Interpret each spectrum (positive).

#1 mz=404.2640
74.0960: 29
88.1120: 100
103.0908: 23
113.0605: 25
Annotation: Best ion formula, uncertain: C20H38NO7+. This scan alone may not settle the call. Retention 233 s. CE 30.
Peaks: 74.0960 = C4H12N+; 88.1120 = C5H14N+; 113.0605 = C6H9O2+

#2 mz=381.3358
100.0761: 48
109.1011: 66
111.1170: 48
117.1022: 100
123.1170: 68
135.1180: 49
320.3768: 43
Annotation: Ion formula C24H45O3+; adduct and structure open. This scan alone may not settle the call. The spectrum may be mixed. Retention 232 s. CE 30.

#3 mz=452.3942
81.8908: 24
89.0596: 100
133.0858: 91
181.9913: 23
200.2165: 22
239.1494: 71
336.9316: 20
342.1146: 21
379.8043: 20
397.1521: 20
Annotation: Tentatively CCCCCCCCCCCCCCOCCOCCOCCOCCOCCO or a related isomer (C24H50O6, [M+NH4]+). This scan alone may not settle the call. The spectrum may be mixed. Retention 232 s. CE 30.
Structure candidates for C24H50O6 [M+NH4]+, most likely first: CCCCCCCCCCCCCCOCCOCCOCCOCCOCCO (0.59); none of these (0.41)
Peaks: 239.1494 = C10H23O6+

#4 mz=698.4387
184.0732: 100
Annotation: Best ion formula, uncertain: C35H66NNaO9P+. This ion alone may not settle the call. Retention 231 s. CE 30.

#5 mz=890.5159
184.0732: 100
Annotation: Best ion formula, uncertain: C46H78NNaO12P+. This ion alone may not settle the call. Retention 229 s. CE 30.

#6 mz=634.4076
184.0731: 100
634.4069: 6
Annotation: Probably PS 26:0, C32H62NO10P, as [M+H-H2O]+. Retention 229 s. CE 30.
Peaks: 184.0731 = C5H15NO4P+; 634.4069 = C32H61NO9P+ (precursor)

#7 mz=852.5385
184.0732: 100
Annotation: Best ion formula, uncertain: C46H79NO11P+. Retention 231 s. CE 30.
Peaks: 184.0732 = C5H15NO4P+

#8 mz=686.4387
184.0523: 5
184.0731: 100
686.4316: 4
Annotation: Tentatively the lipid PS O-30:4 (C36H64NO9P, [M+H]+). Retention 233 s. CE 30.
Peaks: 184.0731 = C5H15NO4P+; 686.4316 = C36H65NO9P+ (precursor)

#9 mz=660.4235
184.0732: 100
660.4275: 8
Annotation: Tentatively the lipid PS 28:1 (C34H64NO10P, [M+H-H2O]+). This scan alone may not settle the call. Retention 232 s. CE 30.
Peaks: 184.0732 = C5H15NO4P+; 660.4275 = C34H63NO9P+ (precursor)

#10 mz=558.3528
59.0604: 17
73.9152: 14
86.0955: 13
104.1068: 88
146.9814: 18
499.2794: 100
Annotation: Tentatively the lipid LPC 19:1 (C27H54NO7P, [M+Na]+). The spectrum may be mixed. Retention 232 s. CE 30.
Peaks: 86.0955 = C5H12N+; 104.1068 = C5H14NO+; 146.9814 = C2H5NaO4P+; 499.2794 = C24H45NaO7P+ loss of C3H9N

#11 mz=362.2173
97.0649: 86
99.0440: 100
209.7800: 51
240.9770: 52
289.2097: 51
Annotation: Ion formula C17H32NO7+; adduct and structure open. This scan alone may not settle the call. Retention 231 s. CE 30.
Structure candidates for C17H28O7 [M+NH4]+, most likely first: [6-oxo-6-(2-prop-2-enoyloxyethoxy)hexyl] 6-hydroxyhexanoate, C=CC(=O)OCCOC(=O)CCCCCOC(=O)CCCCCO (0.21); none of these (0.79)
Peaks: 97.0649 = C6H9O+; 99.0440 = C5H7O2+

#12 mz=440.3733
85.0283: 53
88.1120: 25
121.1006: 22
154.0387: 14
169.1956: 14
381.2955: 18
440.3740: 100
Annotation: Tentatively the lipid CAR 19:1 (C26H50NO4, [M]+). Retention 228 s. CE 30.
Peaks: 85.0283 = C4H5O2+; 88.1120 = C5H14N+; 121.1006 = C9H13+; 169.1956 = C12H25+; 440.3740 = C26H50NO4+ (precursor)

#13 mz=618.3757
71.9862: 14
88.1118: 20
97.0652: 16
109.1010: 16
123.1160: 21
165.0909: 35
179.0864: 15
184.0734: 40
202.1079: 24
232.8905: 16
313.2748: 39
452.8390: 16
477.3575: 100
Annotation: Best ion formula, uncertain: C31H57NO9P+. Retention 229 s. CE 30.
Peaks: 88.1118 = C5H14N+; 97.0652 = C6H9O+; 109.1010 = C8H13+; 123.1160 = C9H15+; 165.0909 = C10H13O2+; 184.0734 = C5H15NO4P+; 202.1079 = C9H16NO4+; 313.2748 = C22H35N+•; 477.3575 = C29H49O5+ loss of C2H8NO4P

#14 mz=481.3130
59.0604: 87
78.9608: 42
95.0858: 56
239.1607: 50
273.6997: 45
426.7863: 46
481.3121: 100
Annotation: Ion formula C25H46NaO7+; adduct and structure open. This scan alone may not settle the call. Some main peaks are unassigned, so the spectrum may be mixed. The spectrum may be mixed. Retention 229 s. CE 30.

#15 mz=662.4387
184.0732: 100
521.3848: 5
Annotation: Probably PS O-28:2, C34H64NO9P, as [M+H]+. Retention 230 s. CE 30.
Peaks: 184.0732 = C5H15NO4P+

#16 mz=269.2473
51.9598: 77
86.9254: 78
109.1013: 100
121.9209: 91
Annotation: Best ion formula, uncertain: C17H33O2+. Some main peaks are unassigned, so the spectrum may be mixed. The spectrum may be mixed. Retention 230 s. CE 30.

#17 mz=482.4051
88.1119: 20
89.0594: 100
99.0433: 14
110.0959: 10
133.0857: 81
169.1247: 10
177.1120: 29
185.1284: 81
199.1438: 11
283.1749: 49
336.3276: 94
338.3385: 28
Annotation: Best ion formula, uncertain: C25H56NO7+. The spectrum may be mixed. Retention 230 s. CE 30.
Peaks: 99.0433 = C5H7O2+; 283.1749 = C12H27O7+ loss of C13H29N

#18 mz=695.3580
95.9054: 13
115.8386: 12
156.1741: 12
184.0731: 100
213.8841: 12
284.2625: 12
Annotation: Best ion formula, uncertain: C35H57N2O8P2+. This ion alone may not settle the call. Retention 228 s. CE 30.
Peaks: 156.1741 = C10H22N+; 184.0731 = C5H15NO4P+

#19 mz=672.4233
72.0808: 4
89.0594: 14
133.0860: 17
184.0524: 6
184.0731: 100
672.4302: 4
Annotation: Fragments with one fitting formula: 133.0860 C6H13O3+, 89.0594 C4H9O2+. Formula: undetermined. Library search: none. The spectrum may be mixed. Retention 230 s. CE 30.

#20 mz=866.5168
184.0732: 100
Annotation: Best ion formula, uncertain: C46H77NO12P+. Retention 230 s. CE 30.
Structure candidates for C46H76NO12P [M+H]+, most likely first: CCC=CCC(O)C=CC=CC=CC=CC(O)C(O)CCCC(=O)OCC(COP(=O)([O-])OCC[N+](C)(C)C)OC(=O)CCCCCCCCc1oc(CCC)c(C)c1C (0.22); CCC=CCC(O)C=CC=CC=CC=CC(O)C(O)CCCC(=O)OC(COC(=O)CCCCCCCCc1oc(CCC)c(C)c1C)COP(=O)([O-])OCC[N+](C)(C)C (0.20); none of these (0.58)
Peaks: 184.0732 = C5H15NO4P+

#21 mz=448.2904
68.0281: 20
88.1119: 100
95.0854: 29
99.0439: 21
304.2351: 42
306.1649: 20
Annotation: Fragments with one fitting formula: 99.0439 C5H7O2+, 95.0854 C7H11+, 88.1119 C5H14N+. Formula: undetermined. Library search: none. The spectrum may be mixed. Retention 229 s. CE 30.

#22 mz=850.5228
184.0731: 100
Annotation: Best ion formula, uncertain: C46H77NO11P+. Retention 231 s. CE 30.
Peaks: 184.0731 = C5H15NO4P+

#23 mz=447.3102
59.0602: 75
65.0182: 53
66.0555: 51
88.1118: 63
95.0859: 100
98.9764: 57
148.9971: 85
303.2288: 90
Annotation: Best ion formula, uncertain: C27H43O5+. This scan alone may not settle the call. Some main peaks are unassigned, so the spectrum may be mixed. The spectrum may be mixed. Retention 231 s. CE 30.

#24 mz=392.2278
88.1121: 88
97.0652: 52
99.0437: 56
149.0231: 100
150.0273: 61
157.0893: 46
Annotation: Best ion formula, uncertain: C18H34NO8+. This scan alone may not settle the call. The spectrum may be mixed. Retention 231 s. CE 30.
Peaks: 88.1121 = C5H14N+; 97.0652 = C6H9O+; 99.0437 = C5H7O2+; 149.0231 = C8H5O3+

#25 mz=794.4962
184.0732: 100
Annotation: Probably PS 37:6, C43H72NO10P, as [M+H]+. Retention 233 s. CE 30.
Peaks: 184.0732 = C5H15NO4P+

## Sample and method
Source: Caenorhabditis elegans
Acquired on: Thermo Orbitrap ID-X Tribrid
Sample: material: whole worms (day 1 adults); medium: NGM plates with OP50, 51 mM NaCl; genotype: wild type; time: day 1 adult; method: positive mode lipidomics, C18; sample source: C.Elegans tissue
Data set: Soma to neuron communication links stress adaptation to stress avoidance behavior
